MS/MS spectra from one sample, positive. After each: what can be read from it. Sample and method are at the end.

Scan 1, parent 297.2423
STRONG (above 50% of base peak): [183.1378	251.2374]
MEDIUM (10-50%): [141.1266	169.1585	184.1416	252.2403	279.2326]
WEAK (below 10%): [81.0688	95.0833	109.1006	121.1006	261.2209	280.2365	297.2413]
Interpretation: Ion formula probably C18H33O3+. This scan alone may not settle the call. Estimated probability 0.88. Retention 377 s.
Annotated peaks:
- 297.2413: precursor
- 261.2209: C18H29O+ loss of 2 H2O
- 183.1378: C11H19O2+ loss of C7H14O
- 169.1585: C11H21O+ loss of C7H12O2
- 141.1266: C9H17O+ loss of C9H16O2
- 121.1006: C9H13+ loss of C9H20O3
- 109.1006: C8H13+ loss of C10H20O3
- 81.0688: C6H9+

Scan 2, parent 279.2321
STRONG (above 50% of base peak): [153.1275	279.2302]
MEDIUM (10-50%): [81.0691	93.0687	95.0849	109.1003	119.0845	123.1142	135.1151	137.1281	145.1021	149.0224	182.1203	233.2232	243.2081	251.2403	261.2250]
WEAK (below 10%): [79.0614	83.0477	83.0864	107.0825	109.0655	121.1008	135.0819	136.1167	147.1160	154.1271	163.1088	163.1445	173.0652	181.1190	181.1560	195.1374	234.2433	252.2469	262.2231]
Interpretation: Composition C18H31O2+; not identified further. This scan alone may not settle the call. Retention 378 s.

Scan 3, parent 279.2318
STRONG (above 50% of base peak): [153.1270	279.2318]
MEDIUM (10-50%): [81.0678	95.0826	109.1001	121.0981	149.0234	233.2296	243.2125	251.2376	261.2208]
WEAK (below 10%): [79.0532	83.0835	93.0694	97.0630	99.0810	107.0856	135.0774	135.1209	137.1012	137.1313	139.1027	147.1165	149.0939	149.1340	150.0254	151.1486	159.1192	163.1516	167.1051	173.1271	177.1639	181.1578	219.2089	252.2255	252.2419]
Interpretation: Composition C18H31O2+; not identified further. This scan alone may not settle the call. Retention 379 s.

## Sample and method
Organism: Homo sapiens
Acquired on: maXis
Study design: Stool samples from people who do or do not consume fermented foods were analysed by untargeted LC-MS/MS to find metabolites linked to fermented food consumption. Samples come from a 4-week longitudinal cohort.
Material: feces
Title: Danone fermentation study
Repository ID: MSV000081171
